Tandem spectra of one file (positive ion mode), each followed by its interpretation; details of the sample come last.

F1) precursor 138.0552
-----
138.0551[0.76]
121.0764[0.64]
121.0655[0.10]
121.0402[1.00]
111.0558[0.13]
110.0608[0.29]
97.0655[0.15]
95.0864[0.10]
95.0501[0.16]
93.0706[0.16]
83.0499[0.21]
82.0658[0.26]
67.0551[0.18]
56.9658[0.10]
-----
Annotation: Best ion formula, uncertain: C7H8NO2+. Eluted at 872 s.

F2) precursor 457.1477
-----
457.1468[1.00] "C22H26NaO9+ (precursor)"
296.1918[0.01]
295.1883[0.15]
261.0707[0.02]
260.0663[0.19] "C12H13NaO5+•"
238.0108[0.01]
237.0477[0.02]
203.0531[0.01] "C6H12NaO6+"
107.0498[0.02] "C7H7O+"
102.0557[0.02]
84.0817[0.01]
78.9386[0.01]
-----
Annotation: C22H26NaO9+; most likely C22H26O9 as [M+Na]+. No structure assigned. A better scan would help confirm this. Estimated probability 0.79. Eluted at 892 s.

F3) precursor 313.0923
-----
295.2274[1.00]
277.2169[0.51]
165.1281[0.22]
121.1018[0.33] "C9H13+ (loss of C5H4O8)"
113.0966[0.76] "C7H13O+ (loss of C7H4O7)"
107.0863[0.21] "C8H11+"
95.0862[0.45] "C7H11+"
93.0706[0.27] "C7H9+"
85.1019[0.77] "C6H13+"
81.0706[0.37] "C6H9+"
79.0550[0.18] "C6H7+"
69.0707[0.23] "C5H9+"
67.0550[0.28] "C5H7+"
57.0708[0.19] "C4H9+"
-----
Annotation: Best ion formula, uncertain: C14H17O8+. This spectrum alone may not be enough to confirm it. Estimated probability 0.79. Eluted at 876 s.
Structure candidates for C14H16O8 [M+H]+, most likely first: O=C(OC1CC(O)(C(=O)O)CC(O)C1O)c1ccc(O)cc1, p=0.26; other, p=0.74

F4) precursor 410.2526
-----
410.2534[1.00] "C20H37NNaO6+ (precursor)"
392.2442[0.14] "C20H35NNaO5+ (loss of H2O)"
351.2150[0.09]
348.2505[0.05]
166.9076[0.02]
163.9464[0.02]
137.0592[0.03]
107.0860[0.02] "C8H11+"
107.0499[0.03] "C7H7O+"
95.0860[0.03] "C7H11+"
72.0816[0.02] "C4H10N+"
-----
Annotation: Best ion formula, uncertain: C20H37NNaO6+. Estimated probability 0.74. Eluted at 895 s.
Structure candidates for C20H37NO6 [M+Na]+, most likely first: CC1NC(CC(CC=O)C(O)CCCCCCC(O)CC(=O)O)CCC1O, p=0.19; other, p=0.81

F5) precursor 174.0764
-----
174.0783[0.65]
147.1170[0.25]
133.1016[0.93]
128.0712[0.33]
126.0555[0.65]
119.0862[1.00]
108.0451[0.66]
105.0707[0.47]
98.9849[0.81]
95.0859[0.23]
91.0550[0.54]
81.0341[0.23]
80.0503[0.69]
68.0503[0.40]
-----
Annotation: Best ion formula, uncertain: C7H12NO4+. Eluted at 895 s.

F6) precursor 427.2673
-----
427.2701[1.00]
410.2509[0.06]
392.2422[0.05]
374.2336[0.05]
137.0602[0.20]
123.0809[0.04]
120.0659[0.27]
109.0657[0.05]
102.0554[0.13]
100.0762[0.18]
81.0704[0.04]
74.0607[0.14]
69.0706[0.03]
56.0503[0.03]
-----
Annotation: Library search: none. No formula scored well. Low-mass fragments fit 123.0809 C8H11O+, 120.0659 C4H10NO3+, 109.0657 C7H9O+, 102.0554 C4H8NO2+, 100.0762 C5H10NO+, 81.0704 C6H9+, 74.0607 C3H8NO+, 69.0706 C5H9+. Eluted at 883 s.

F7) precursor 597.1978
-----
401.1240[0.21]
372.1174[0.16]
371.1136[0.75] "C20H19O7+"
340.0912[0.18]
339.0875[0.71] "C19H15O6+"
311.0929[0.19] "C18H15O5+"
296.0685[0.19]
283.0973[0.16] "C17H15O4+"
153.0551[1.00] "C8H9O3+"
151.0396[0.43] "C8H7O3+"
125.0606[0.18] "C7H9O2+"
121.0290[0.12] "C7H5O2+"
111.0447[0.31] "C6H7O2+"
110.0368[0.13] "C6H6O2+•"
-----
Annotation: Best ion formula, uncertain: C31H33O12+. Estimated probability 0.82. Eluted at 868 s.

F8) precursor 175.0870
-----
175.0882[1.00] "C10H11N2O+ (precursor)"
158.0817[0.63]
148.0759[0.45] "C9H10NO+ (loss of HCN)"
133.1017[0.48]
126.0555[0.26]
119.0861[0.57] "C9H11+ (loss of CN2O)"
108.0451[0.34] "C6H6NO+ (loss of C4H5N)"
105.0704[0.22] "C8H9+ (loss of C2H2N2O)"
100.0400[0.27]
98.9847[0.21]
85.0290[0.19]
81.0343[0.26] "C5H5O+ (loss of C5H6N2)"
80.0504[0.32] "C5H6N+ (loss of C5H5NO)"
74.0609[0.43]
-----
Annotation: Best ion formula, uncertain: C10H11N2O+. This spectrum alone may not be enough to confirm it. Estimated probability 0.79. Eluted at 894 s.

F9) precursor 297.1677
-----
297.1678[1.00] "C14H26NaO5+ (precursor)"
279.2314[0.06]
279.1573[0.36] "C14H24NaO4+ (loss of H2O)"
135.1172[0.18] "C10H15+ (loss of C4H11NaO5)"
121.1015[0.06] "C9H13+ (loss of C5H13NaO5)"
109.1019[0.14] "C8H13+ (loss of C6H13NaO5)"
107.0859[0.18] "C8H11+ (loss of C6H15NaO5)"
95.0861[0.19] "C7H11+"
93.0704[0.17] "C7H9+"
91.0548[0.05] "C7H7+"
81.0709[0.31] "C6H9+"
79.0547[0.06] "C6H7+"
69.0706[0.14] "C5H9+"
67.0550[0.08] "C5H7+"
-----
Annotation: Best ion formula, uncertain: C14H26NaO5+. This ion alone may not settle the call. Estimated probability 0.80. Eluted at 873 s.

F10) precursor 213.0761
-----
195.1150[0.14]
145.0650[0.11]
121.1016[0.10]
109.1017[0.10]
109.0288[0.10] "C6H5O2+ (loss of C4H8O3)"
95.0862[0.15] "C7H11+ (loss of C3H2O5)"
88.0764[1.00]
83.0863[0.13] "C6H11+ (loss of C4H2O5)"
81.0707[0.21] "C6H9+ (loss of C4H4O5)"
81.0342[0.28] "C5H5O+ (loss of C5H8O4)"
71.0498[0.11] "C4H7O+ (loss of C6H6O4)"
69.0705[0.10] "C5H9+ (loss of C5H4O5)"
69.0344[0.38] "C4H5O+ (loss of C6H8O4)"
67.0550[0.10] "C5H7+ (loss of C5H6O5)"
-----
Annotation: The ion is C10H13O5+. Estimated probability 0.98. Eluted at 877 s.

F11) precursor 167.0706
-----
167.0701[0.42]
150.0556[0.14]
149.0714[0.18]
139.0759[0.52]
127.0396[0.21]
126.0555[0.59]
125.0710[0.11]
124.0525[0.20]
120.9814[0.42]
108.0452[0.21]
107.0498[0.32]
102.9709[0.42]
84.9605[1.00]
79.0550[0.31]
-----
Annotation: Best ion formula, uncertain: C9H11O3+. Some main peaks are unassigned, so the spectrum may be mixed. Eluted at 879 s.

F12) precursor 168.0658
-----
168.0656[1.00] "C8H10NO3+ (precursor)"
151.0869[0.94]
150.0556[0.18] "C8H8NO2+ (loss of H2O)"
137.0601[0.29]
133.0766[0.27]
127.0396[0.40] "C6H7O3+ (loss of C2H3N)"
126.0557[0.59] "C6H8NO2+ (loss of C2H2O)"
123.0918[0.13]
123.0813[0.20]
111.0448[0.24] "C6H7O2+ (loss of C2H3NO)"
109.0653[0.53] "C7H9O+ (loss of CHNO2)"
108.0450[0.18] "C6H6NO+ (loss of C2H4O2)"
84.9605[0.16]
81.0706[0.26] "C6H9+ (loss of C2HNO3)"
-----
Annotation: The ion is C8H10NO3+. Estimated probability 1.00. Eluted at 875 s.

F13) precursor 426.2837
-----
426.2850[1.00] "C21H41NNaO6+ (precursor)"
355.2467[0.06] "C18H36NaO5+ (loss of C3H5NO)"
348.2927[0.02]
234.0857[0.01]
131.0499[0.06] "C9H7O+"
74.9172[0.01]
70.0659[0.02] "C4H8N+"
69.0708[0.01] "C5H9+"
-----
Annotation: Best ion formula, uncertain: C21H41NNaO6+. A better scan would help confirm this. Estimated probability 0.79. Eluted at 876 s.

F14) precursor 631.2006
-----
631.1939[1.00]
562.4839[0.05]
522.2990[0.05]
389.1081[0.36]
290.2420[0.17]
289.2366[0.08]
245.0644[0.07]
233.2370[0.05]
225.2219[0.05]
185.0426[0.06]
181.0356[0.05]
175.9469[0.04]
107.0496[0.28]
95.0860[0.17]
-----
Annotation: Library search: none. No formula scored well. Low-mass fragments fit 107.0496 C7H7O+, 95.0860 C7H11+. Eluted at 885 s.

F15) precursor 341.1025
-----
341.1032[1.00] "C19H17O6+ (precursor)"
323.0911[0.08]
309.0763[0.17]
281.0806[0.20]
263.0702[0.12]
253.0860[0.15]
189.0551[0.13] "C11H9O3+ (loss of C8H8O3)"
161.0601[0.13] "C10H9O2+ (loss of C9H8O4)"
137.0599[0.18] "C8H9O2+"
133.0648[0.08] "C9H9O+"
95.0862[0.12] "C7H11+"
81.0705[0.20] "C6H9+"
81.0341[0.12] "C5H5O+"
55.0186[0.16] "C3H3O+"
-----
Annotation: The ion is C19H17O6+. Estimated probability 0.91. Eluted at 872 s.

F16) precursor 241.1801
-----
223.1694[1.00]
125.0967[0.32] "C8H13O+ (loss of C6H12O2)"
121.1019[0.36] "C9H13+ (loss of C5H12O3)"
109.1020[0.32] "C8H13+ (loss of C6H12O3)"
107.0863[0.43] "C8H11+ (loss of C6H14O3)"
97.1019[0.46] "C7H13+ (loss of C7H12O3)"
97.0656[0.33] "C6H9O+ (loss of C8H16O2)"
95.0862[0.62] "C7H11+ (loss of C7H14O3)"
93.0705[0.37] "C7H9+ (loss of C7H16O3)"
83.0862[0.33] "C6H11+ (loss of C8H14O3)"
81.0706[0.51] "C6H9+ (loss of C8H16O3)"
81.0342[0.49] "C5H5O+ (loss of C9H20O2)"
69.0708[0.59] "C5H9+ (loss of C9H16O3)"
67.0551[0.41] "C5H7+ (loss of C9H18O3)"
-----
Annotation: The ion is C14H25O3+. Estimated probability 0.99. Eluted at 892 s.

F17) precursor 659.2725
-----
628.2526[0.08]
627.2429[0.15]
304.1372[0.13]
303.1344[1.00]
286.1269[0.17]
285.1242[0.71] "C16H17N2O3+"
244.1167[0.12]
243.1133[0.97] "C14H15N2O2+"
215.1183[0.07] "C13H15N2O+"
204.0658[0.25] "C11H10NO3+"
198.0915[0.05]
172.0401[0.12] "C10H6NO2+"
137.0605[0.05] "C8H9O2+"
107.0496[0.15] "C7H7O+"
-----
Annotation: C35H39N4O9+; most likely C35H38N4O9 as [M+H]+. No structure assigned. Likely class: Tetrapyrroles and derivatives. Estimated probability 0.91. Eluted at 885 s.
Structure candidates for C35H38N4O9 [M+H]+, most likely first: COC(=O)C1C(=O)c2c([nH]c(Cc3[nH]c(C=O)c(C)c3CCO)c2C)C1c1[nH]c(C=C2NC(=O)C(C3CO3)=C2C)c(C)c1CCC(=O)O (in silico), p=0.10; other, p=0.90

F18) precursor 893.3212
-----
893.3228[1.00] "C44H54NaO18+ (precursor)"
453.1552[0.06] "C23H26NaO8+"
440.1466[0.02]
439.1369[0.03]
206.0514[0.06]
205.0478[0.73] "C9H10NaO4+"
191.0716[0.02]
-----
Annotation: Best ion formula, uncertain: C44H54NaO18+. Estimated probability 0.67. Eluted at 882 s.
Structure candidates for C44H54O18 [M+Na]+, most likely first: COc1cc(C(O)C(CO)Oc2c(OC)cc(C3OCC4C(c5cc(OC)c(OC(CO)C(O)c6cc(OC)c(O)c(OC)c6)c(OC)c5)OCC34)cc2OC)cc(OC)c1O (in silico), p=0.14; other, p=0.86

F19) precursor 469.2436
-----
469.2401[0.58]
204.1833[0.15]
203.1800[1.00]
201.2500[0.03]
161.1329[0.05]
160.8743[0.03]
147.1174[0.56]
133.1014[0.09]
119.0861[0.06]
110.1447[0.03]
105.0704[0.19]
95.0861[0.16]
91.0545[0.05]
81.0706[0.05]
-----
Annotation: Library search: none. No formula scored well. Low-mass fragments fit 147.1174 C11H15+, 119.0861 C9H11+, 105.0704 C8H9+, 95.0861 C7H11+, 91.0545 C7H7+, 81.0706 C6H9+. Eluted at 882 s.

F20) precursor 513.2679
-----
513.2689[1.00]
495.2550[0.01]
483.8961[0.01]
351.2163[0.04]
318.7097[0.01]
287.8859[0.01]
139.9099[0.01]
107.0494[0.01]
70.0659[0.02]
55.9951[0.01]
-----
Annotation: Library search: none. No formula scored well. Precursor loses C6H10O5 to 351.2163. Low-mass fragments fit 107.0494 C7H7O+, 70.0659 C4H8N+. Commonly read as 70.0659 (proline immonium), though other structures fit. Eluted at 868 s.

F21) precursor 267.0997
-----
267.0998[1.00] "C12H20KO4+ (precursor)"
249.1848[0.37]
131.0498[0.49] "C9H7O+ (loss of C3H13KO3)"
121.0654[0.35] "C8H9O+ (loss of C4H11KO3)"
107.0862[0.20] "C8H11+ (loss of C4H9KO4)"
98.9848[0.29] "C2H4KO2+ (loss of C10H16O2)"
95.0864[0.41] "C7H11+ (loss of C5H9KO4)"
93.0705[0.19] "C7H9+ (loss of C5H11KO4)"
90.0555[0.21]
89.0603[0.22] "C4H9O2+ (loss of C8H11KO2)"
81.0707[0.35] "C6H9+ (loss of C6H11KO4)"
79.0549[0.18] "C6H7+ (loss of C6H13KO4)"
73.0292[0.25] "C3H5O2+ (loss of C9H15KO2)"
69.0344[0.32] "C4H5O+ (loss of C8H15KO3)"
-----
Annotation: A weak lead: FA 12:2;O2, C12H20O4, [M+K]+. This ion alone may not settle the call. Estimated probability 0.64. Eluted at 870 s.

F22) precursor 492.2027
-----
492.2025[1.00] "C28H30NO7+ (precursor)"
463.1972[0.16]
462.1929[0.56] "C27H28NO6+ (loss of CH2O)"
337.1082[0.35] "C20H17O5+ (loss of C8H13NO2)"
325.1073[0.51]
307.0971[0.24]
305.0815[0.36]
293.0804[0.13]
290.0574[0.17]
277.0863[0.21]
265.0863[0.20]
201.0553[0.35] "C12H9O3+"
137.0602[0.54] "C8H9O2+"
121.0654[0.60] "C8H9O+"
-----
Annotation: [M+H]+ of C28H29NO7; best candidate, uncertain: COc1cc(C2Oc3c(OC)cc(C=CC(=O)NCCc4ccc(O)cc4)cc3C2CO)ccc1O. Estimated probability 0.52. Eluted at 885 s.
Structure candidates for C28H29NO7 [M+H]+, most likely first: COc1cc(C2Oc3c(OC)cc(C=CC(=O)NCCc4ccc(O)cc4)cc3C2CO)ccc1O, p=0.52; other, p=0.48

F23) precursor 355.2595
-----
355.2626[0.53] "C19H35N2O4+ (precursor)"
294.2162[0.21]
293.2118[1.00] "C18H29O3+ (loss of CH6N2O)"
283.1761[0.13]
173.1180[0.17] "C9H17O3+ (loss of C10H18N2O)"
151.1123[0.76] "C10H15O+"
139.1123[0.31] "C9H15O+"
109.1018[0.20] "C8H13+"
97.1017[0.12] "C7H13+"
95.0861[0.13] "C7H11+"
89.0603[0.11]
81.0704[0.11] "C6H9+"
73.0293[0.39] "C3H5O2+"
67.0550[0.16] "C5H7+"
-----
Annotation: Best ion formula, uncertain: C19H35N2O4+. Estimated probability 0.65. Eluted at 896 s.

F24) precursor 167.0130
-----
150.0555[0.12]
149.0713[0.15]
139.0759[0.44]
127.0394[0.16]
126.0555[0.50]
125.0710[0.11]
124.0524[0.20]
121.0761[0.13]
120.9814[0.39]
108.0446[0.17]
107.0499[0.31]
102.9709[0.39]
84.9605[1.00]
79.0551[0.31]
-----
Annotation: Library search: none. No formula scored well. Eluted at 876 s.

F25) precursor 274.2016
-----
257.1918[0.34]
229.1443[0.35] "C12H21O4+ (loss of C2H7N)"
147.1169[0.55] "C11H15+ (loss of C3H13NO4)"
134.0688[0.34]
133.1016[1.00] "C10H13+ (loss of C4H15NO4)"
133.0655[0.54] "C9H9O+ (loss of C5H19NO3)"
131.0854[0.29] "C10H11+ (loss of C4H17NO4)"
121.1012[0.28] "C9H13+ (loss of C5H15NO4)"
119.0859[0.98] "C9H11+ (loss of C5H17NO4)"
109.1015[0.27] "C8H13+ (loss of C6H15NO4)"
105.0706[0.59] "C8H9+ (loss of C6H19NO4)"
95.0861[0.28] "C7H11+ (loss of C7H17NO4)"
93.0706[0.27] "C7H9+ (loss of C7H19NO4)"
67.0546[0.33] "C5H7+"
-----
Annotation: Best ion formula, uncertain: C14H28NO4+. Estimated probability 0.78. Eluted at 870 s.

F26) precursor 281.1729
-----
281.1733[1.00] "C14H26NaO4+ (precursor)"
264.1609[0.13]
263.2023[0.05]
246.1494[0.03]
218.1552[0.08]
134.0967[0.11]
123.0805[0.04] "C8H11O+ (loss of C6H15NaO3)"
122.0609[0.10]
121.1012[0.03] "C9H13+ (loss of C5H13NaO4)"
109.1016[0.07] "C8H13+ (loss of C6H13NaO4)"
107.0498[0.42] "C7H7O+ (loss of C7H19NaO3)"
93.0704[0.08] "C7H9+ (loss of C7H17NaO4)"
91.0547[0.03] "C7H7+ (loss of C7H19NaO4)"
81.0705[0.04] "C6H9+"
-----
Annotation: Best ion formula, uncertain: C14H26NaO4+. This spectrum alone may not be enough to confirm it. Estimated probability 0.71. Eluted at 892 s.

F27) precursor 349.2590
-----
331.1896[0.12]
313.2383[0.31] "C18H33O4+ (loss of 2 H2O)"
296.2313[0.28]
295.2274[1.00]
277.2168[0.30] "C18H29O2+ (loss of H8O4)"
147.1173[0.12] "C11H15+"
121.1015[0.20] "C9H13+"
113.0966[0.27] "C7H13O+"
95.0859[0.27] "C7H11+"
93.0706[0.25] "C7H9+"
85.1019[0.13] "C6H13+"
81.0706[0.32] "C6H9+"
69.0707[0.30] "C5H9+"
67.0551[0.14] "C5H7+"
-----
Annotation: C18H37O6+; most likely C18H36O6 as [M+H]+. No structure assigned. Estimated probability 0.98. Eluted at 879 s.

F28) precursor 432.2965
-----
414.2833[0.12]
396.2736[0.13]
378.2627[0.08]
195.0658[0.34] "C10H11O4+"
191.0708[1.00] "C11H11O3+"
163.0756[0.18] "C10H11O2+"
131.0500[0.15] "C9H7O+"
120.0661[0.41] "C4H10NO3+"
107.0859[0.08] "C8H11+"
103.0548[0.10] "C8H7+"
102.0558[0.19] "C4H8NO2+"
89.0604[0.13] "C4H9O2+"
81.0706[0.09] "C6H9+"
74.0608[0.26] "C3H8NO+"
-----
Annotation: C22H42NO7+; most likely C22H41NO7 as [M+H]+. No structure assigned. A better scan would help confirm this. Estimated probability 0.83. Eluted at 891 s.

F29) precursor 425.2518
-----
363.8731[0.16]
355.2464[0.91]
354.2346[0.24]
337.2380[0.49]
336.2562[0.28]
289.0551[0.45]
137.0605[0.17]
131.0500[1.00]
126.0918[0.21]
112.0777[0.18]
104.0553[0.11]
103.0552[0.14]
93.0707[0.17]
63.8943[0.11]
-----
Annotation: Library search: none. No formula scored well. Low-mass fragments fit 137.0605 C8H9O2+, 126.0918 C7H12NO+, 103.0552 C8H7+, 93.0707 C7H9+. Eluted at 873 s.

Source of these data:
Sample origin: Cyrtopodium glutiniferum
Acquired on: Q Exactive Plus
Preparation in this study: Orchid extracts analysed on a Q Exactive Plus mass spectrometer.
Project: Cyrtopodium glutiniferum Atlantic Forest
